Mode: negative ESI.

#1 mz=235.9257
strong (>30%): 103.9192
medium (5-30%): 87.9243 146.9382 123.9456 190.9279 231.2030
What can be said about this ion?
Reads as inorganic or metal-containing ion. Confidence 0.80. Elutes at 21.4 min. CE 25.

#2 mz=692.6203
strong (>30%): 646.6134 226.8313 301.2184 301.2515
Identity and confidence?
Composition C43H82NO5-; not identified further. Elutes at 21.4 min. CE 25.

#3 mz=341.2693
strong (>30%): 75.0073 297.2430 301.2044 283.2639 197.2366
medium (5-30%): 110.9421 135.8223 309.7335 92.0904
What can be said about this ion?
Best ion formula, uncertain: C20H37O4-. This scan alone may not settle the call. Elutes at 21.4 min. CE 25.

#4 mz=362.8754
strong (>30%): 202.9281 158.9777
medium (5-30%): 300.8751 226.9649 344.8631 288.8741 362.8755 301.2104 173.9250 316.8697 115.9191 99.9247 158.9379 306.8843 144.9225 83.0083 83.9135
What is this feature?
Reads as inorganic or metal-containing ion. Confidence 0.80. Elutes at 21.4 min. CE 25.

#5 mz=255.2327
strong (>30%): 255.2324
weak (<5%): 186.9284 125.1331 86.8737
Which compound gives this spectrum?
Composition C16H31O2-; not identified further. Possibly formed in the source. Elutes at 21.4 min. CE 25.

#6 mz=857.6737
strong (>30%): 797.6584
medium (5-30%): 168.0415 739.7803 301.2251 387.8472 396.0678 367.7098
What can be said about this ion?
Composition C48H94N2O8P-; not identified further. Elutes at 21.4 min. CE 25.

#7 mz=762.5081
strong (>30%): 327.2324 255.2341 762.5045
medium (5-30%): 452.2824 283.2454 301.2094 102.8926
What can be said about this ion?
C43H73NO8P-; most likely C43H74NO8P as [M-H]-. No structure assigned. Elutes at 21.4 min. CE 25.

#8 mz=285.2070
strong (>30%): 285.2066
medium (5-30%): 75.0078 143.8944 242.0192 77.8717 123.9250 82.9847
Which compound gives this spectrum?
Best ion formula, uncertain: C16H29O4-. Elutes at 21.4 min. CE 25.

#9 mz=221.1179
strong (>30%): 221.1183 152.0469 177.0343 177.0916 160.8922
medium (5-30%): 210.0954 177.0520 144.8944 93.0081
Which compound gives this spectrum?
Best ion formula, uncertain: C13H17O3-. This scan alone may not settle the call. The spectrum may be mixed. Elutes at 21.4 min. CE 25.

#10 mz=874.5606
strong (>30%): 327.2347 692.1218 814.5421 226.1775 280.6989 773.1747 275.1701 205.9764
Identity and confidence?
Best ion formula, uncertain: C49H81NO10P-. Elutes at 21.4 min. CE 25.

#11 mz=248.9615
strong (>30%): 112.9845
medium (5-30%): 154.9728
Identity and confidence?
Reads as inorganic or metal-containing ion. This scan alone may not settle the call. Confidence 0.76. The spectrum may be mixed. Elutes at 21.4 min. CE 25.

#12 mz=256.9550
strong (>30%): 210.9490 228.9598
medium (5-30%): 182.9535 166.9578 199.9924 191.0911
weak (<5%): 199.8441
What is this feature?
Reads as inorganic or metal-containing ion. Confidence 0.80. The spectrum may be mixed. Elutes at 21.4 min. CE 25.

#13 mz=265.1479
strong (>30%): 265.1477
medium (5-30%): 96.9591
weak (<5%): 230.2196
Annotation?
C12H25O4S-; most likely C12H26O4S as [M-H]-. No structure assigned. This scan alone may not settle the call. Confidence 0.71. Elutes at 21.4 min. CE 25.
Ranked candidates for C12H26O4S [M-H]-: 0.25 Dodecyl sulfate, CCCCCCCCCCCCOS(=O)(=O)O | 0.75 something else
Annotated peaks: 96.9591 HO4S- | 265.1477 C12H25O4S- precursor

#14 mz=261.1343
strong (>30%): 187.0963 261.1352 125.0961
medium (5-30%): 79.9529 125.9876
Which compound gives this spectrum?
Best ion formula, uncertain: C12H21O6-. This scan alone may not settle the call. The spectrum may be mixed. Elutes at 21.4 min. CE 25.

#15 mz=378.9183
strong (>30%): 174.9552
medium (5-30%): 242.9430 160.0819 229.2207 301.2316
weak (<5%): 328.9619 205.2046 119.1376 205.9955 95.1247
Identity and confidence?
Reads as inorganic or metal-containing ion. This scan alone may not settle the call. Confidence 0.78. Elutes at 21.5 min. CE 25.

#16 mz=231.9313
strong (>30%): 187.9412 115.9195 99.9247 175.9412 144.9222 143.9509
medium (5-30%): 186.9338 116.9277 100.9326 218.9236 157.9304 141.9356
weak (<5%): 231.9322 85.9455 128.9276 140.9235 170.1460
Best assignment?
Reads as inorganic or metal-containing ion. Confidence 0.80. Elutes at 21.5 min. CE 25.

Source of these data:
Species: Mus musculus
Mass spectrometer: Thermo Q Exactive Plus Orbitrap
Genotype: wild type
Time: 3 h NAC
Material: liver
Method: negative mode, reversed phase C18
Treatment: 24 h fasting then N-acetylcysteine
Sample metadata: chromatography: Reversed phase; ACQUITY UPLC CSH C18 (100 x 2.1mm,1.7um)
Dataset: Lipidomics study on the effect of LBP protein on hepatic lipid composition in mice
